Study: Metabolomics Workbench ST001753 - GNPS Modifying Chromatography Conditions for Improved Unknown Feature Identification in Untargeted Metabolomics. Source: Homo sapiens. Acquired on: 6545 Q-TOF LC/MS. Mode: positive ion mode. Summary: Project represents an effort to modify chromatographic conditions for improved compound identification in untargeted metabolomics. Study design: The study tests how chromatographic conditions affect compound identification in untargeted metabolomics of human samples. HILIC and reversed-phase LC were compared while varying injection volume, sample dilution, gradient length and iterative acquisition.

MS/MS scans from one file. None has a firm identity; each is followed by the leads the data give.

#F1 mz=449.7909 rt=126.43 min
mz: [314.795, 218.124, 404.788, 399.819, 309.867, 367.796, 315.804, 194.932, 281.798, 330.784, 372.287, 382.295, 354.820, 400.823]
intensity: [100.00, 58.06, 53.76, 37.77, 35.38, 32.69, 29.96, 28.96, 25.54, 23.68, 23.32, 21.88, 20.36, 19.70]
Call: Reads as inorganic or metal-containing ion. Estimated probability 0.65.

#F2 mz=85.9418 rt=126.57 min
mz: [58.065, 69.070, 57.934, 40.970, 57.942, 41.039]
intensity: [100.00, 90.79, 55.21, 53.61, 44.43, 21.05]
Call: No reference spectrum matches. No confident formula.

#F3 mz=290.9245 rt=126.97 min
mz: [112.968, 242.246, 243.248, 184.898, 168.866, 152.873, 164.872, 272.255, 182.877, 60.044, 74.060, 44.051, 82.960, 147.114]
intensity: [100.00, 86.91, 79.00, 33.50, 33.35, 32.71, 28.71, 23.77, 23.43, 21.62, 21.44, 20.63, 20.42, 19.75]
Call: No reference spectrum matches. No confident formula. Fragments with one fitting formula: 74.060 C3H8NO+, 60.044 C2H6NO+.

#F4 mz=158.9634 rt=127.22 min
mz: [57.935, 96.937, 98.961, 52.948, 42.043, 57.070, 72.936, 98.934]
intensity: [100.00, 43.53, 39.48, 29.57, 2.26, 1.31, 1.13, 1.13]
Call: Reads as inorganic or metal-containing ion. Estimated probability 0.80.

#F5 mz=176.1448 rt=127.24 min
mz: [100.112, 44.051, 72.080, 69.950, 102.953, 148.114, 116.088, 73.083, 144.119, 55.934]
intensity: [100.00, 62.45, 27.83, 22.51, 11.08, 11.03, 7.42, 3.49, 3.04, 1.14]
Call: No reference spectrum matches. No confident formula. Losses from the precursor: C2H4 to 148.114. Fragments with one fitting formula: 100.112 C6H14N+.

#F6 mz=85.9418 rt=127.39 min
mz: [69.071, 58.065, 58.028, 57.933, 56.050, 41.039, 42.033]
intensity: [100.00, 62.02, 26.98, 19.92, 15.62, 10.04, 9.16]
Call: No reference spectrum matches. No confident formula.

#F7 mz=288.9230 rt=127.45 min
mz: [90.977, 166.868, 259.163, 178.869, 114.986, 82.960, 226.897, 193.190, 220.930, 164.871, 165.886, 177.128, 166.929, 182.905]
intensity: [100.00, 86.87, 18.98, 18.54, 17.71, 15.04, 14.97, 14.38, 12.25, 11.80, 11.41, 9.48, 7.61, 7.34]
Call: Reads as inorganic or metal-containing ion. Estimated probability 0.65.

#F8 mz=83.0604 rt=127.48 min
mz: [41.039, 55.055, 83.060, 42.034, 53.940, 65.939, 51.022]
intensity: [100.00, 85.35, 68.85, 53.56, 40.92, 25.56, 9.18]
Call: Ion formula probably C4H7N2+. This spectrum alone may not be enough to confirm it. Estimated probability 0.84.
Annotated peaks: 83.060: C4H7N2+ precursor | 42.034: C2H4N+ | 41.039: C3H5+
